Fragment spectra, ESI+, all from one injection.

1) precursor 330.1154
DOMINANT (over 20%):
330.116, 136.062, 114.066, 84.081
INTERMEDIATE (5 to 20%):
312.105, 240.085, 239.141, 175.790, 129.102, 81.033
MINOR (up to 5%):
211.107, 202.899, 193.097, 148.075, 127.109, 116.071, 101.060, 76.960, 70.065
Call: Tentative composition C12H21NNaO8+. This ion alone may not settle the call. Retention 0.3 min.

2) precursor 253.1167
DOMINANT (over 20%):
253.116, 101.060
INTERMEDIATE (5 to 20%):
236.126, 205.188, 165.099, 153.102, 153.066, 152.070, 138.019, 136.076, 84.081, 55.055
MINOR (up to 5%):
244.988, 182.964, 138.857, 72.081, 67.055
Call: Tentatively N,N'-Diacetyl-lysine, CC(=O)NCCCCC(NC(C)=O)C(=O)O (C10H18N2O4, [M+Na]+). (p = 0.57). Retention 0.5 min.
Peak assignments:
m/z 253.116 C10H18N2NaO4+ precursor
m/z 165.099 C7H14N2NaO+ (loss of C3H4O3)
m/z 153.102 C8H13N2O+
m/z 153.066 C7H9N2O2+
m/z 152.070 C8H10NO2+
m/z 138.019 C6H4NO3+
m/z 136.076 C8H10NO+
m/z 101.060 C5H9O2+
m/z 84.081 C5H10N+
m/z 72.081 C4H10N+
m/z 67.055 C5H7+
m/z 55.055 C4H7+
Structure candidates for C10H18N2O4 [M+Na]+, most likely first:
N,N'-Diacetyl-lysine, CC(=O)NCCCCC(NC(C)=O)C(=O)O 0.57
not listed 0.43

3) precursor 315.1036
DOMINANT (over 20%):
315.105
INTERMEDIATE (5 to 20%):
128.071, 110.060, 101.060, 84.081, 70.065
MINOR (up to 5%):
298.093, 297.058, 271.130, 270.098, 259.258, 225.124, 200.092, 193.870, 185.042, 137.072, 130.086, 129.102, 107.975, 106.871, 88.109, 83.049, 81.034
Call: By mass alone: 110.060 C6H8NO+, 101.060 C5H9O2+, 84.081 C5H10N+, 83.049 C5H7O+, 81.034 C5H5O+, 70.065 C4H8N+. Often a marker: 84.081 (lysine or pipecolate immonium), 70.065 (proline immonium); isomers are possible. Ranked ion formulas (unconfirmed): C9H19N2O10+ 0.20. Retention 0.3 min.

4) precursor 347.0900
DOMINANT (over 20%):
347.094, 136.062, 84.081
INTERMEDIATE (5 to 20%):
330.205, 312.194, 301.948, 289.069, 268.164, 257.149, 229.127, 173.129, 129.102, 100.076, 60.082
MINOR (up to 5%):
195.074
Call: By mass alone: 173.129 C8H17N2O2+, 136.062 C5H6N5+, 100.076 C5H10NO+, 84.081 C5H10N+. Often a marker: 136.062 (protonated adenine), 84.081 (lysine or pipecolate immonium); isomers are possible. Retention 0.3 min.

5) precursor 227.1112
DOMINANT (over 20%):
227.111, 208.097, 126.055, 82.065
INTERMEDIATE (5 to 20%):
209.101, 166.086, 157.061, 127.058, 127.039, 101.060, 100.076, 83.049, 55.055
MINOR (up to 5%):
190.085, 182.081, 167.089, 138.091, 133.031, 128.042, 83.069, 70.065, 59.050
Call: The ion is C11H16NO4+. The selected precursor is its M+1 isotope peak. (p = 0.95). Retention 0.6 min.

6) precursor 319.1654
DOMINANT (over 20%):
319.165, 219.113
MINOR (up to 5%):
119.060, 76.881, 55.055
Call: C17H23N2O4+; most likely C17H22N2O4 as [M+H]+. No structure assigned. This scan alone may not settle the call. (p = 0.73). Retention 2.2 min.
Peak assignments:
m/z 319.165 C17H23N2O4+ precursor
m/z 219.113 C12H15N2O2+
m/z 119.060 C7H7N2+
m/z 55.055 C4H7+

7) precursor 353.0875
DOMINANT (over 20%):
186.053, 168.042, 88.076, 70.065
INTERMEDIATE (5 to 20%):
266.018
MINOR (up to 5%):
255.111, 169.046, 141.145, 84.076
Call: Likely metal adduct ion. (p = 0.54). Retention 3.0 min.

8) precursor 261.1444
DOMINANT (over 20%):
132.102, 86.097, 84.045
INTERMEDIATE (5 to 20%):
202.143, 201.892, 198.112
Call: Tentatively gamma-Glutamylleucine, CC(C)CC(NC(=O)CCC(N)C(=O)O)C(=O)O or a related isomer (C11H20N2O5, [M+H]+). Likely class: Carboxylic acids and derivatives. (p = 0.57). Retention 1.0 min.
Peak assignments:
m/z 202.143 C10H20NO3+ (loss of CHNO2)
m/z 198.112 C10H16NO3+ (loss of CH5NO2)
m/z 132.102 C6H14NO2+
m/z 86.097 C5H12N+
m/z 84.045 C4H6NO+
Structure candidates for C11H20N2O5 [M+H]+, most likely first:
gamma-Glutamylleucine, CC(C)CC(NC(=O)CCC(N)C(=O)O)C(=O)O 0.57
gamma-Glu-Ile, CCC(C)C(NC(=O)CCC(N)C(=O)O)C(=O)O 0.15
2-[[(4S)-4-amino-4-carboxybutanoyl]amino]hexanoic acid, CCCCC(NC(=O)CCC(N)C(=O)O)C(=O)O 0.08
not listed 0.20

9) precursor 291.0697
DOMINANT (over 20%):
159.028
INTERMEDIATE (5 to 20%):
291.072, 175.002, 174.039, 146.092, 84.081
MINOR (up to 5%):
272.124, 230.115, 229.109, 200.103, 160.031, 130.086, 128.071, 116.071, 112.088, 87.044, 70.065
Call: [M+Na]+ of C10H12N4O5, probably Inosine, O=c1nc[nH]c2c1ncn2C1OC(CO)C(O)C1O. Likely class: Purine nucleosides. (p = 0.80). Retention 0.4 min.
Peak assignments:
m/z 291.072 C10H12N4NaO5+ precursor
m/z 174.039 C6H8NO5+
m/z 159.028 C5H4N4NaO+
m/z 84.081 C5H10N+
Structure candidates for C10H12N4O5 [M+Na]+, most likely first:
Inosine, O=c1nc[nH]c2c1ncn2C1OC(CO)C(O)C1O 0.80
not listed 0.20

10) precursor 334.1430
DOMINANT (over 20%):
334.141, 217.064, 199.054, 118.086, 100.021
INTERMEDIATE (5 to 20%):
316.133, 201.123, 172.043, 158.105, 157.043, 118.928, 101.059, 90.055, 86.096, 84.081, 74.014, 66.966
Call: Neutral losses: H2O to 316.133. By mass alone: 118.086 C5H12NO2+, 101.059 C5H9O2+, 90.055 C3H8NO2+, 86.096 C5H12N+, 84.081 C5H10N+. Ranked ion formulas (unconfirmed): C13H24N3O5S+ 0.43. Retention 0.5 min.

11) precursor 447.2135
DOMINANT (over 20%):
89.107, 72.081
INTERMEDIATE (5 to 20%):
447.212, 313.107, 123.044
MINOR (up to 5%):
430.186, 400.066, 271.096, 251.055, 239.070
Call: By mass alone: 89.107 C4H13N2+, 72.081 C4H10N+. Ranked ion formulas (unconfirmed): C23H31N2O7+ 0.31. Retention 2.8 min.

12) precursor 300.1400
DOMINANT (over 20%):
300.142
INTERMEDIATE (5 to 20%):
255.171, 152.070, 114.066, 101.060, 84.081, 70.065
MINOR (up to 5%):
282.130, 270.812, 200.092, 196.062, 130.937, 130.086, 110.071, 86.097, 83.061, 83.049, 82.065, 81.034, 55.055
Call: Neutral losses: H2O to 282.130. By mass alone: 130.086 C6H12NO2+, 101.060 C5H9O2+, 86.097 C5H12N+, 84.081 C5H10N+, 83.061 C4H7N2+, 83.049 C5H7O+, 82.065 C5H8N+, 81.034 C5H5O+, 70.065 C4H8N+, 55.055 C4H7+. Often a marker: 86.097 (leucine or isoleucine immonium), 84.081 (lysine or pipecolate immonium), 70.065 (proline immonium); isomers are possible. Retention 0.5 min.

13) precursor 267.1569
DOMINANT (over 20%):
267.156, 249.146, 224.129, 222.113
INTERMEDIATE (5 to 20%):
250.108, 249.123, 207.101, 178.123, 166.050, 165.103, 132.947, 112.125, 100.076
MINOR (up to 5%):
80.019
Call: Tentative composition C13H24NaO4+. Retention 2.9 min.

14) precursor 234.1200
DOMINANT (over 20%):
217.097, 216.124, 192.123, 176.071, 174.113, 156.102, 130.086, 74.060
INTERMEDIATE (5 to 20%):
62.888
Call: By mass alone: 174.113 C8H16NO3+, 156.102 C8H14NO2+, 74.060 C3H8NO+. Retention 0.6 min.

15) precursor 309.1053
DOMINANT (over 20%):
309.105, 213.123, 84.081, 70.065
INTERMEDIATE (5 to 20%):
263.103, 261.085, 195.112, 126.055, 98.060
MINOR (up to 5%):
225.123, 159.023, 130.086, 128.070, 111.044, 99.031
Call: Tentative composition C12H18N2NaO6+. This ion alone may not settle the call. (p = 0.51). Retention 0.4 min.
Peak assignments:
m/z 309.105 C12H18N2NaO6+ precursor
m/z 261.085 C11H14N2NaO4+ (loss of CH4O2)
m/z 225.123 C11H17N2O3+ (loss of CHNaO3)
m/z 213.123 C10H17N2O3+ (loss of C2HNaO3)
m/z 195.112 C10H15N2O2+
m/z 130.086 C6H12NO2+
m/z 128.070 C6H10NO2+
m/z 126.055 C6H8NO2+
m/z 111.044 C6H7O2+
m/z 98.060 C5H8NO+
m/z 84.081 C5H10N+
m/z 70.065 C4H8N+

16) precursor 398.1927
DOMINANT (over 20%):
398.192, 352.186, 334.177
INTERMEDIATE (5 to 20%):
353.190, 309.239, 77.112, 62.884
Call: Neutral losses: CH2O2 + H2O to 334.177. Ranked ion formulas (unconfirmed): C18H28N3O7+ 0.18. Retention 2.3 min.

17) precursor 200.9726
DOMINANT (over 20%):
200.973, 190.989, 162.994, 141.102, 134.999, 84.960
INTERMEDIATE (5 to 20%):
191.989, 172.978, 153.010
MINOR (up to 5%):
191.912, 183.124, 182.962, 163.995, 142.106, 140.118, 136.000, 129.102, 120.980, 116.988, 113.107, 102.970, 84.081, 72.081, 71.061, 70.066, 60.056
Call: Likely magnesium adduct ion: MgC8H3NO2S+. (p = 0.62). Retention 0.2 min.

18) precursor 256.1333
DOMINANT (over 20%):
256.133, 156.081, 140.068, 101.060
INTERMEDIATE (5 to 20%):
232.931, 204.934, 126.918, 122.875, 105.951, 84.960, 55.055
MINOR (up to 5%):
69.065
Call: Tentative composition C16H18NO2+. This scan alone may not settle the call. (p = 0.75). Retention 2.5 min.
Peak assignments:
m/z 256.133 C16H18NO2+ precursor
m/z 156.081 C11H10N+
m/z 101.060 C5H9O2+
m/z 55.055 C4H7+

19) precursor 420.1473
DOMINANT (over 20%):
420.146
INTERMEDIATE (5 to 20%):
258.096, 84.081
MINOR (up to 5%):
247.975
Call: Tentative composition C15H27NNaO11+. This scan alone may not settle the call. (p = 0.79). Retention 0.4 min.
Peak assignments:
m/z 420.146 C15H27NNaO11+ precursor
m/z 258.096 C9H17NNaO6+
m/z 84.081 C5H10N+
Structure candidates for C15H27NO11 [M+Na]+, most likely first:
COC1OC(CO)C(O)C(OC2OC(CO)C(O)C(O)C2O)C1NC(C)=O 0.12
beta-Galp-(1->4)-GlcpNAc-OMe, COC1OC(CO)C(OC2OC(CO)C(O)C(O)C2O)C(O)C1NC(C)=O 0.08
COCC1OC(O)C(NC(C)=O)C(OC2OC(CO)C(O)C(O)C2O)C1O 0.05
C=C(N)COCC1OC(OC2(CO)OC(CO)C(O)C2O)C(O)C(O)C1O 0.04
not listed 0.71

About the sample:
Species: Rattus
Mass spectrometer: Q Exactive
Preparation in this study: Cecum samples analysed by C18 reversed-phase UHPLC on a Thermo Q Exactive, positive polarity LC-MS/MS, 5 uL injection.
Material: cecum
Method: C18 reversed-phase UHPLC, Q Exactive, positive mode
Study: SEED - Rat Cecum
